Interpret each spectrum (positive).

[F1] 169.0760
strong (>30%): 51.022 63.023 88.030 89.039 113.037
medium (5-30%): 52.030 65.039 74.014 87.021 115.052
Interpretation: [M+H]+ of C11H8N2; best candidate, uncertain: Norharman, c1ccc2c(c1)[nH]c1cnccc12. (p = 0.53). Retention time: 1.1 min.
Assigned peaks: 115.052 = C9H7+ loss of C2H2N2 | 113.037 = C9H5+ loss of C2H4N2 | 89.039 = C7H5+ loss of C4H4N2 | 65.039 = C5H5+ | 63.023 = C5H3+ | 51.022 = C4H3+
Ranked candidates for C11H8N2 [M+H]+: Norharman, c1ccc2c(c1)[nH]c1cnccc12: 0.53 | C1=Cc2c[nH]c3cccc(c23)C=N1: 0.04 | something else: 0.43

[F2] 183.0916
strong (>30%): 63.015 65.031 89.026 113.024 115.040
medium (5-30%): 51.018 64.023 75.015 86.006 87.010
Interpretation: Best ion formula, uncertain: C12H11N2+. A better scan would help confirm this. Some main peaks are unassigned, so the spectrum may be mixed. Retention time: 1.1 min.

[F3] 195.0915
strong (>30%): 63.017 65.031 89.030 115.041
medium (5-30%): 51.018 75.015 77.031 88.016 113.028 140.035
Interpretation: Ion formula C13H11N2+; adduct and structure open. A better scan would help confirm this. Some main peaks are unassigned, so the spectrum may be mixed. Retention time: 1.1 min.

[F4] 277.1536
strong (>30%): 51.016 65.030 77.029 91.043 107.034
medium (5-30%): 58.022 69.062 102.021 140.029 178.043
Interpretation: Ion formula C15H21N2O3+; adduct and structure open. A better scan would help confirm this. Some main peaks are unassigned, so the spectrum may be mixed. Retention time: 1.1 min.

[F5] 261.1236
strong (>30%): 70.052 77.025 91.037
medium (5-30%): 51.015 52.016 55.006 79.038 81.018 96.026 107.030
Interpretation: Tentatively cyclo(tyrosyl-prolyl), O=C1NC(Cc2ccc(O)cc2)C(=O)N2CCCC12 or a related isomer (C14H16N2O3, [M+H]+). Likely class: Carboxylic acids and derivatives. A better scan would help confirm this. (p = 0.67). Retention time: 1.0 min.
Assigned peaks: 79.038 = C2H7O3+ | 77.025 = C2H5O3+
Ranked candidates for C14H16N2O3 [M+H]+: cyclo(tyrosyl-prolyl), O=C1NC(Cc2ccc(O)cc2)C(=O)N2CCCC12: 0.67 | something else: 0.33

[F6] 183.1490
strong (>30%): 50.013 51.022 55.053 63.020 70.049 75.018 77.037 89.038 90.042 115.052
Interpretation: Best ion formula, uncertain: C10H19N2O+. A better scan would help confirm this. Some main peaks are unassigned, so the spectrum may be mixed. Retention time: 1.2 min.

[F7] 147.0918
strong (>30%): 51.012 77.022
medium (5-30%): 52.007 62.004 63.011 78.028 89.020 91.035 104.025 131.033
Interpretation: Best ion formula, uncertain: C9H11N2+. Another ion of the same compound would help confirm this. Some main peaks are unassigned, so the spectrum may be mixed. Retention time: 1.0 min.

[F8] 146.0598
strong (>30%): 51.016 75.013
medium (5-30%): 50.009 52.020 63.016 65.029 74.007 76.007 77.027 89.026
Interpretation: Ion formula C9H8NO+; adduct and structure open. Some main peaks are unassigned, so the spectrum may be mixed. Retention time: 1.1 min.

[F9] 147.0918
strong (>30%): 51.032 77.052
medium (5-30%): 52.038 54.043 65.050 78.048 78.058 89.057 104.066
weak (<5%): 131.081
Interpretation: Best ion formula, uncertain: C9H11N2+. A better scan would help confirm this. Some main peaks are unassigned, so the spectrum may be mixed. Retention time: 1.0 min.

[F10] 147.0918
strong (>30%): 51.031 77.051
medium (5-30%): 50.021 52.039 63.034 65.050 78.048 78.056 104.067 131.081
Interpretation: Ion formula C9H11N2+; adduct and structure open. A better scan would help confirm this. Some main peaks are unassigned, so the spectrum may be mixed. Retention time: 1.0 min.

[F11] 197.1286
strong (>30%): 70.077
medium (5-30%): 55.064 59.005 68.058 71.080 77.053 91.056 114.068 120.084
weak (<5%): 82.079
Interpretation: Ion C10H17N2O2+, likely [M+H]+ of C10H16N2O2; structure open. A better scan would help confirm this. (p = 0.76). Retention time: 1.0 min.

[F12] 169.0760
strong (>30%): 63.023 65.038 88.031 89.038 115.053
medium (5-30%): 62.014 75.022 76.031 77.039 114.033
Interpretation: [M+H]+ of C11H8N2; best candidate, uncertain: Norharman, c1ccc2c(c1)[nH]c1cnccc12. (p = 0.52). Retention time: 1.0 min.
Assigned peaks: 115.053 = C9H7+ loss of C2H2N2 | 89.038 = C7H5+ loss of C4H4N2 | 77.039 = C6H5+ loss of C5H4N2 | 65.038 = C5H5+ | 63.023 = C5H3+
Ranked candidates for C11H8N2 [M+H]+: Norharman, c1ccc2c(c1)[nH]c1cnccc12: 0.52 | C1=Cc2c[nH]c3cccc(c23)C=N1: 0.04 | something else: 0.44

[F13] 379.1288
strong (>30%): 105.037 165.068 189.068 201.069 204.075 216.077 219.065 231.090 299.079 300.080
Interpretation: Candidate ion formulas, none certain: C21H19N2O5+ (95% of fragment height). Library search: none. Retention time: 1.2 min.

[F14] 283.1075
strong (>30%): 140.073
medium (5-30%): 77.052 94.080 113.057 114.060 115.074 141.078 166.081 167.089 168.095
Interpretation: Ion formula C16H15N2O3+; adduct and structure open. A better scan would help confirm this. Some main peaks are unassigned, so the spectrum may be mixed. Retention time: 1.0 min.

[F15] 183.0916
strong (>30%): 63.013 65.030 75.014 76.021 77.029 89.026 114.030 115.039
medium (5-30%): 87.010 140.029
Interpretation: Best ion formula, uncertain: C12H11N2+. A better scan would help confirm this. Some main peaks are unassigned, so the spectrum may be mixed. Retention time: 1.1 min.

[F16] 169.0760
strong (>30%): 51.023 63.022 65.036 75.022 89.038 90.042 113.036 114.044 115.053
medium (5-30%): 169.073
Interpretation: [M+H]+ of C11H8N2; best candidate, uncertain: Norharman, c1ccc2c(c1)[nH]c1cnccc12. (p = 0.53). Retention time: 1.1 min.
Assigned peaks: 115.053 = C9H7+ loss of C2H2N2 | 89.038 = C7H5+ loss of C4H4N2 | 63.022 = C5H3+ | 51.023 = C4H3+
Ranked candidates for C11H8N2 [M+H]+: Norharman, c1ccc2c(c1)[nH]c1cnccc12: 0.53 | C1=Cc2c[nH]c3cccc(c23)C=N1: 0.04 | something else: 0.43

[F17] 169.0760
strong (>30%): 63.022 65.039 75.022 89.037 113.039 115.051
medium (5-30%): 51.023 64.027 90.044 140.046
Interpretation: [M+H]+ of C11H8N2; best candidate, uncertain: Norharman, c1ccc2c(c1)[nH]c1cnccc12. (p = 0.52). Retention time: 1.1 min.
Assigned peaks: 113.039 = C9H5+ loss of C2H4N2 | 89.037 = C7H5+ loss of C4H4N2 | 65.039 = C5H5+ | 63.022 = C5H3+ | 51.023 = C4H3+
Ranked candidates for C11H8N2 [M+H]+: Norharman, c1ccc2c(c1)[nH]c1cnccc12: 0.52 | C1=Cc2c[nH]c3cccc(c23)C=N1: 0.04 | something else: 0.44

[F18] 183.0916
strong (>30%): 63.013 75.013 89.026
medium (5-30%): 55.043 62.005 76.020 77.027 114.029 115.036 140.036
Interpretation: Best ion formula, uncertain: C12H11N2+. A better scan would help confirm this. Some main peaks are unassigned, so the spectrum may be mixed. Retention time: 1.1 min.

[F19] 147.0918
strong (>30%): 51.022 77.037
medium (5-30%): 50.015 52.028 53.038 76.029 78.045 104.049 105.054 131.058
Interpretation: [M+H]+ of C9H10N2, probably Dimethylbenzimidazole, Cc1cc2nc[nH]c2cc1C. (p = 0.71). Retention time: 1.0 min.
Assigned peaks: 104.049 = C7H6N+ loss of C2H5N | 77.037 = C6H5+ phenyl | 53.038 = C4H5+ loss of C5H6N2 | 51.022 = C4H3+ loss of C5H8N2
Ranked candidates for C9H10N2 [M+H]+: Dimethylbenzimidazole, Cc1cc2nc[nH]c2cc1C: 0.71 | something else: 0.29

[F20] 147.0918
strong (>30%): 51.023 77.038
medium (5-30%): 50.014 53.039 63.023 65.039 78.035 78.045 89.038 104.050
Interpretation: [M+H]+ of C9H10N2, probably Dimethylbenzimidazole, Cc1cc2nc[nH]c2cc1C. (p = 0.72). Retention time: 1.0 min.
Assigned peaks: 104.050 = C7H6N+ loss of C2H5N | 89.038 = C7H5+ loss of C2H6N2 | 78.035 = C5H4N+ loss of C4H7N | 77.038 = C6H5+ phenyl | 65.039 = C5H5+ loss of C4H6N2 | 63.023 = C5H3+ loss of C4H8N2 | 53.039 = C4H5+ loss of C5H6N2 | 51.023 = C4H3+ loss of C5H8N2
Ranked candidates for C9H10N2 [M+H]+: Dimethylbenzimidazole, Cc1cc2nc[nH]c2cc1C: 0.72 | something else: 0.28

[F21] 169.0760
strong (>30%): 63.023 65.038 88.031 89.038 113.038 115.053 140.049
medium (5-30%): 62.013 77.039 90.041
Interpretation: [M+H]+ of C11H8N2; best candidate, uncertain: Norharman, c1ccc2c(c1)[nH]c1cnccc12. (p = 0.53). Retention time: 1.1 min.
Assigned peaks: 140.049 = C10H6N+ loss of CH3N | 115.053 = C9H7+ loss of C2H2N2 | 113.038 = C9H5+ loss of C2H4N2 | 89.038 = C7H5+ loss of C4H4N2 | 77.039 = C6H5+ loss of C5H4N2 | 65.038 = C5H5+ | 63.023 = C5H3+
Ranked candidates for C11H8N2 [M+H]+: Norharman, c1ccc2c(c1)[nH]c1cnccc12: 0.53 | C1=Cc2c[nH]c3cccc(c23)C=N1: 0.04 | something else: 0.43

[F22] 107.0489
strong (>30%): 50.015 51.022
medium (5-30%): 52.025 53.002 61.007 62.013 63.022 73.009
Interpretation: Ion formula C7H7O+; adduct and structure open. A better scan would help confirm this. (p = 0.97). Retention time: 1.0 min.
Assigned peaks: 63.022 = C5H3+ loss of C2H4O | 53.002 = C3HO+ loss of C4H6 | 51.022 = C4H3+ loss of C3H4O

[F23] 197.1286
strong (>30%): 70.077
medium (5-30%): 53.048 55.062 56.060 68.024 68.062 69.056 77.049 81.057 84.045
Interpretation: Ion C10H17N2O2+, likely [M+H]+ of C10H16N2O2; structure open. A better scan would help confirm this. (p = 0.71). Retention time: 1.0 min.
Assigned peaks: 84.045 = C4H6NO+

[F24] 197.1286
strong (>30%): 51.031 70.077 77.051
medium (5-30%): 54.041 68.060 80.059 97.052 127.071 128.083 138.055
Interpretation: Best ion formula, uncertain: C10H17N2O2+. A better scan would help confirm this. Retention time: 1.0 min.

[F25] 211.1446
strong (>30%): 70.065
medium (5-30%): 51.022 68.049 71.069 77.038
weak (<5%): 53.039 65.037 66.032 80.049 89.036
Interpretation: Tentatively Cyclo(proline-leucine), CC(C)CC1NC(=O)C2CCCN2C1=O or a related isomer (C11H18N2O2, [M+H]+). Likely class: Carboxylic acids and derivatives. (p = 0.52). Retention time: 1.1 min.
Assigned peaks: 77.038 = C6H5+ | 70.065 = C4H8N+ | 68.049 = C4H6N+ | 51.022 = C4H3+
Ranked candidates for C11H18N2O2 [M+H]+: Cyclo(proline-leucine), CC(C)CC1NC(=O)C2CCCN2C1=O: 0.52 | something else: 0.48

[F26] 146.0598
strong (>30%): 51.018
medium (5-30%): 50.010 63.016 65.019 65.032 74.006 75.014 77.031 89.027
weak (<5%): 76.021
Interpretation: Ion formula C9H8NO+; adduct and structure open. Some main peaks are unassigned, so the spectrum may be mixed. Retention time: 1.1 min.

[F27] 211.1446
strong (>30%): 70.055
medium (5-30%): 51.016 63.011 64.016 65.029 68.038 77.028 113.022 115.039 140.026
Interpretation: Best ion formula, uncertain: C11H19N2O2+. A better scan would help confirm this. Some main peaks are unassigned, so the spectrum may be mixed. Retention time: 1.1 min.

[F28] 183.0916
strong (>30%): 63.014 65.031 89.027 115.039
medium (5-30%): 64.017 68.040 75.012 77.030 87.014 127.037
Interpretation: Best ion formula, uncertain: C12H11N2+. A better scan would help confirm this. Some main peaks are unassigned, so the spectrum may be mixed. Retention time: 1.1 min.

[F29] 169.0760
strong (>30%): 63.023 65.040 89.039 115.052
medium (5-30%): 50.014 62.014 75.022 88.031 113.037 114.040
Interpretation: [M+H]+ of C11H8N2; best candidate, uncertain: Norharman, c1ccc2c(c1)[nH]c1cnccc12. (p = 0.53). Retention time: 1.1 min.
Assigned peaks: 113.037 = C9H5+ loss of C2H4N2 | 89.039 = C7H5+ loss of C4H4N2 | 65.040 = C5H5+ | 63.023 = C5H3+
Ranked candidates for C11H8N2 [M+H]+: Norharman, c1ccc2c(c1)[nH]c1cnccc12: 0.53 | C1=Cc2c[nH]c3cccc(c23)C=N1: 0.04 | something else: 0.43

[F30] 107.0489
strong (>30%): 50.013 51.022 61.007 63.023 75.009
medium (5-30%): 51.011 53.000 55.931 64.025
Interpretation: Best ion formula, uncertain: C7H7O+. Some main peaks are unassigned, so the spectrum may be mixed. Retention time: 1.0 min.

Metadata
Species: Antarctic bacteria
Acquired on: Agilent QTOF
Study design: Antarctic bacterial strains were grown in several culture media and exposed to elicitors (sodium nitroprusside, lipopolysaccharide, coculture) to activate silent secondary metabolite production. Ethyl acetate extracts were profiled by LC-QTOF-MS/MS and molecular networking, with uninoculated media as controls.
Sample: medium: YES
Project: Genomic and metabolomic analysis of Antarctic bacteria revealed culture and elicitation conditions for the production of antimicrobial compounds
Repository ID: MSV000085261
